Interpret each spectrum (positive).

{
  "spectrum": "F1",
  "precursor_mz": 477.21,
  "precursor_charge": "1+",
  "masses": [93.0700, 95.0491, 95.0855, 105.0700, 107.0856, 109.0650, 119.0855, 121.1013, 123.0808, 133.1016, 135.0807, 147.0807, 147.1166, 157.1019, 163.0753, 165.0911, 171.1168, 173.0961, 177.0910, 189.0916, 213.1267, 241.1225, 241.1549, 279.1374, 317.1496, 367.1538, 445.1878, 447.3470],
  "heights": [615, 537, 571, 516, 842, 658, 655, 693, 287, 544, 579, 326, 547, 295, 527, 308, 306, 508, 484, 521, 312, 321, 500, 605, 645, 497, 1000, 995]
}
Small ions: 171.1168 C13H15+, 147.1166 C11H15+, 135.0807 C9H11O+, 133.1016 C10H13+, 123.0808 C8H11O+, 121.1013 C9H13+, 119.0855 C9H11+, 109.0650 C7H9O+, 107.0856 C8H11+, 105.0700 C8H9+, 95.0855 C7H11+, 95.0491 C6H7O+, 93.0700 C7H9+. tR 8.5 min.

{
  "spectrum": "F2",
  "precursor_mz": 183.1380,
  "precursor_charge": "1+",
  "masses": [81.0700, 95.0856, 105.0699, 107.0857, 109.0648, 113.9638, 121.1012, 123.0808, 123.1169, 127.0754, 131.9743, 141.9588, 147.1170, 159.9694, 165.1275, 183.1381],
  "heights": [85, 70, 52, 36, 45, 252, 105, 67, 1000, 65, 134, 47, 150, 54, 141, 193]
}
Small ions: 165.1275 C11H17O+, 127.0754 C7H11O2+, 123.1169 C9H15+, 123.0808 C8H11O+, 121.1012 C9H13+, 95.0856 C7H11+, 81.0700 C6H9+. tR 8.5 min.

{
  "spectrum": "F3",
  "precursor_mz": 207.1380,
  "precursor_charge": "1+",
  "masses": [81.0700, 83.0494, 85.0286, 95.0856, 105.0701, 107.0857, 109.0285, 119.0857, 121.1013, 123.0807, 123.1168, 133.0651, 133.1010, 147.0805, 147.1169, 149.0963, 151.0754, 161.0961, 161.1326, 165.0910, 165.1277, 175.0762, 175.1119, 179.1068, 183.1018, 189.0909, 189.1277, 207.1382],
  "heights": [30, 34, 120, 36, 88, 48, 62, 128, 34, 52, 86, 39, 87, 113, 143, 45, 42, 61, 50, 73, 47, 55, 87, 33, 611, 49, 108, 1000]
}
Small ions: 165.1277 C11H17O+, 161.1326 C12H17+, 149.0963 C10H13O+, 147.1169 C11H15+, 133.1010 C10H13+, 123.1168 C9H15+, 123.0807 C8H11O+, 121.1013 C9H13+, 119.0857 C9H11+, 109.0285 C6H5O2+, 107.0857 C8H11+, 105.0701 C8H9+, 95.0856 C7H11+, 85.0286 C4H5O2+, 83.0494 C5H7O+. tR 8.6 min.

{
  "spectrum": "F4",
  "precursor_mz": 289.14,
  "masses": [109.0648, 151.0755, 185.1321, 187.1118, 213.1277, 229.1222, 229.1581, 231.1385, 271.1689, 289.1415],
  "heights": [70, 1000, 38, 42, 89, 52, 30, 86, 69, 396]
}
Small ions: 109.0648 C7H9O+. tR 8.6 min.

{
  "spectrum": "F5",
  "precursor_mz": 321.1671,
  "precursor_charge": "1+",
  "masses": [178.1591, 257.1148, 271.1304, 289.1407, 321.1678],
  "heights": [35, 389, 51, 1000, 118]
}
No confident match or formula. tR 8.6 min.

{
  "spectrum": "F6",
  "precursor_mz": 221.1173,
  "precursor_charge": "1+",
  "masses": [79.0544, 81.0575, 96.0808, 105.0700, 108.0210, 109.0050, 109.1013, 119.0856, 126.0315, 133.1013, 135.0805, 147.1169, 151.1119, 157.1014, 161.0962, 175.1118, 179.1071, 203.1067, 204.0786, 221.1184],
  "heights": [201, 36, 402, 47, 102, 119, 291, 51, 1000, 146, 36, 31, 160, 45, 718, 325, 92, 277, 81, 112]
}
Small ions: 151.1119 C10H15O+, 133.1013 C10H13+, 119.0856 C9H11+, 109.1013 C8H13+, 96.0808 C6H10N+, 79.0544 C6H7+. tR 8.6 min.

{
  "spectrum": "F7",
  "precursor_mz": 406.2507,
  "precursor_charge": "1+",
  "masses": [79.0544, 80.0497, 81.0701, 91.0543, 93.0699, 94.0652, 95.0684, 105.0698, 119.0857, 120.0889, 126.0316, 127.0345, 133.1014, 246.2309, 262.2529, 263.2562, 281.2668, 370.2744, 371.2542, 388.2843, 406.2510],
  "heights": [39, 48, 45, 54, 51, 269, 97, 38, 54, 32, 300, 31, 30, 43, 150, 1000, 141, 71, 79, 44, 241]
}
Small ions: 119.0857 C9H11+, 94.0652 C6H8N+, 93.0699 C7H9+, 91.0543 C7H7+. tR 8.6 min.

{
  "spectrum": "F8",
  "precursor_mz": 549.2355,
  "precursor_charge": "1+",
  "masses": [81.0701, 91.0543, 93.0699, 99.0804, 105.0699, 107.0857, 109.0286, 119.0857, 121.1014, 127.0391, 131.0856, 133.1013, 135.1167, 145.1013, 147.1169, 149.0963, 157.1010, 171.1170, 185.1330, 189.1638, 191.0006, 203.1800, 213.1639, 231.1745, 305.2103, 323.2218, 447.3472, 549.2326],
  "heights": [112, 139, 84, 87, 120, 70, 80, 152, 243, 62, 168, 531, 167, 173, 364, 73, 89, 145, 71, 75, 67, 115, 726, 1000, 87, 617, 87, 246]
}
Small ions: 171.1170 C13H15+, 149.0963 C10H13O+, 147.1169 C11H15+, 135.1167 C10H15+, 133.1013 C10H13+, 131.0856 C10H11+, 127.0391 C6H7O3+, 121.1014 C9H13+, 119.0857 C9H11+, 109.0286 C6H5O2+, 107.0857 C8H11+, 105.0699 C8H9+, 99.0804 C6H11O+, 93.0699 C7H9+, 91.0543 C7H7+, 81.0701 C6H9+. tR 8.6 min.

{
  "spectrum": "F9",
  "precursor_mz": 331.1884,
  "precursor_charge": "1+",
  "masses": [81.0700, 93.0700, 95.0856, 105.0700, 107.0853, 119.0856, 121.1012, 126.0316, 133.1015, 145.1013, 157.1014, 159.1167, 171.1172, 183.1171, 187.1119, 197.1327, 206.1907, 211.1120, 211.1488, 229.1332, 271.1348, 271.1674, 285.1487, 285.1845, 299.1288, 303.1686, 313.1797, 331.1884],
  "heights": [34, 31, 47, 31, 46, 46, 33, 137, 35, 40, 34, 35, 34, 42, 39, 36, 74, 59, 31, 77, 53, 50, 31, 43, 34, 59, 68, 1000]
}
Small ions: 159.1167 C12H15+, 133.1015 C10H13+, 121.1012 C9H13+, 119.0856 C9H11+, 107.0853 C8H11+, 105.0700 C8H9+, 95.0856 C7H11+, 93.0700 C7H9+, 81.0700 C6H9+. tR 8.7 min.

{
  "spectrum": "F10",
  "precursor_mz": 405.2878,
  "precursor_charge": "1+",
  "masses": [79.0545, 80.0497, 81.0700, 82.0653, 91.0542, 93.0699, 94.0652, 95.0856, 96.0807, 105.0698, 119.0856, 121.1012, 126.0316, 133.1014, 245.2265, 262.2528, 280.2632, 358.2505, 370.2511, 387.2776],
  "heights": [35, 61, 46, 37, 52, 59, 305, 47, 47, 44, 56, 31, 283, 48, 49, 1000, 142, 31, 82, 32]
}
Small ions: 119.0856 C9H11+, 94.0652 C6H8N+, 93.0699 C7H9+, 91.0542 C7H7+, 80.0497 C5H6N+. tR 8.7 min.

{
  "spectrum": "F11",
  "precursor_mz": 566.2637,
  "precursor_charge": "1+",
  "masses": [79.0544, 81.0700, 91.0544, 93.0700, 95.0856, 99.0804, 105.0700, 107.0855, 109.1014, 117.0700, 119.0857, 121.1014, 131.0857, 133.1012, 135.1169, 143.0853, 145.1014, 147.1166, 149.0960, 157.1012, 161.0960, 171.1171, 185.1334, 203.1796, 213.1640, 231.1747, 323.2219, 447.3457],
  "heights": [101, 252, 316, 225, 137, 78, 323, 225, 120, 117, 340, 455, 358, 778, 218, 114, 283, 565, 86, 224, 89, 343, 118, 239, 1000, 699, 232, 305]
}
Small ions: 171.1171 C13H15+, 149.0960 C10H13O+, 147.1166 C11H15+, 143.0853 C11H11+, 135.1169 C10H15+, 133.1012 C10H13+, 131.0857 C10H11+, 121.1014 C9H13+, 119.0857 C9H11+, 117.0700 C9H9+, 109.1014 C8H13+, 107.0855 C8H11+, 105.0700 C8H9+, 99.0804 C6H11O+, 95.0856 C7H11+, 93.0700 C7H9+, 91.0544 C7H7+, 81.0700 C6H9+, 79.0544 C6H7+. Possible markers: 91.0544 (benzyl or tropylium). tR 8.7 min.

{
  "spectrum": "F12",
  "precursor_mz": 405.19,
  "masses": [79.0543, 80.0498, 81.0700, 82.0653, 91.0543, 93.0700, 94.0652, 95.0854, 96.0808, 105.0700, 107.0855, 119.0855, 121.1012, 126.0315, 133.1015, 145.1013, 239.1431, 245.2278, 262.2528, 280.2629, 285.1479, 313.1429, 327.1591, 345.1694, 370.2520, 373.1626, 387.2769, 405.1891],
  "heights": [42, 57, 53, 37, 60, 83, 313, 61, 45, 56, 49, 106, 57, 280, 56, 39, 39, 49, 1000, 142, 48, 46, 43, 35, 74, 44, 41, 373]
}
Small ions: 133.1015 C10H13+, 121.1012 C9H13+, 119.0855 C9H11+, 105.0700 C8H9+, 95.0854 C7H11+, 94.0652 C6H8N+, 93.0700 C7H9+, 91.0543 C7H7+, 81.0700 C6H9+, 80.0498 C5H6N+. tR 8.7 min.

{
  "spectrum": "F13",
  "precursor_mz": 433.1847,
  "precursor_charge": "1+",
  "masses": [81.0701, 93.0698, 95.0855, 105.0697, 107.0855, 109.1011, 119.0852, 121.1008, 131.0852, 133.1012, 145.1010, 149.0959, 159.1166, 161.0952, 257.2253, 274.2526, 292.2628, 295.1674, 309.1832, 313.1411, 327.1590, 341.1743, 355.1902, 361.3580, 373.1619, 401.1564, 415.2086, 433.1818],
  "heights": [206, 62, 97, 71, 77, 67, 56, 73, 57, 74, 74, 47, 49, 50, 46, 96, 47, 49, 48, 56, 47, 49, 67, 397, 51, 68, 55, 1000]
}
Small ions: 159.1166 C12H15+, 149.0959 C10H13O+, 133.1012 C10H13+, 131.0852 C10H11+, 121.1008 C9H13+, 119.0852 C9H11+, 109.1011 C8H13+, 107.0855 C8H11+, 105.0697 C8H9+, 95.0855 C7H11+, 93.0698 C7H9+, 81.0701 C6H9+. tR 8.7 min.

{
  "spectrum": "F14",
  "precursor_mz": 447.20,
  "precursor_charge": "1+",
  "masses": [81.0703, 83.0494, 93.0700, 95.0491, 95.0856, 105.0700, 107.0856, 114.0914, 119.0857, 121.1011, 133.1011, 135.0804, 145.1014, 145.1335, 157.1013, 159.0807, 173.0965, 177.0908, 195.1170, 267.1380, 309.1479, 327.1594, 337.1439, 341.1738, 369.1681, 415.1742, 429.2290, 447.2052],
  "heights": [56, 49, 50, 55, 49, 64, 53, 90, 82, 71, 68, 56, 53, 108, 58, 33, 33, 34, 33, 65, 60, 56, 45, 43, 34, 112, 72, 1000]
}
Small ions: 145.1335 C7H17N2O+, 135.0804 C9H11O+, 133.1011 C10H13+, 121.1011 C9H13+, 119.0857 C9H11+, 114.0914 C6H12NO+, 107.0856 C8H11+, 105.0700 C8H9+, 95.0856 C7H11+, 95.0491 C6H7O+, 93.0700 C7H9+, 83.0494 C5H7O+, 81.0703 C6H9+. tR 8.7 min.

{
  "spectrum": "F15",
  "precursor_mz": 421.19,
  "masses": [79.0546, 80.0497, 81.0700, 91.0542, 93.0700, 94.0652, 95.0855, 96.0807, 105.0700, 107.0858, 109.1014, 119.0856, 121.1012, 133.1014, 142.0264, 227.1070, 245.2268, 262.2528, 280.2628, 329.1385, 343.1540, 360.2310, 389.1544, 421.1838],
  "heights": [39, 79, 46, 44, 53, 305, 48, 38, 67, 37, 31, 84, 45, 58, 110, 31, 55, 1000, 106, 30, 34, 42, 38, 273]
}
Small ions: 133.1014 C10H13+, 119.0856 C9H11+, 105.0700 C8H9+, 94.0652 C6H8N+, 93.0700 C7H9+, 80.0497 C5H6N+. tR 8.7 min.

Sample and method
Source given for the study: environmental samples
MS platform: Q Exactive
Study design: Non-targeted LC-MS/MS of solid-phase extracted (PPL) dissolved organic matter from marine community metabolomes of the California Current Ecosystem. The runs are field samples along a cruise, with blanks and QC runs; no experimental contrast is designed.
Latitude and longitude as deposited: 34.85 N, 121.42 W
Method: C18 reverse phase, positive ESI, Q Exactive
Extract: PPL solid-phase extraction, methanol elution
Material: seawater dissolved organic matter
Title: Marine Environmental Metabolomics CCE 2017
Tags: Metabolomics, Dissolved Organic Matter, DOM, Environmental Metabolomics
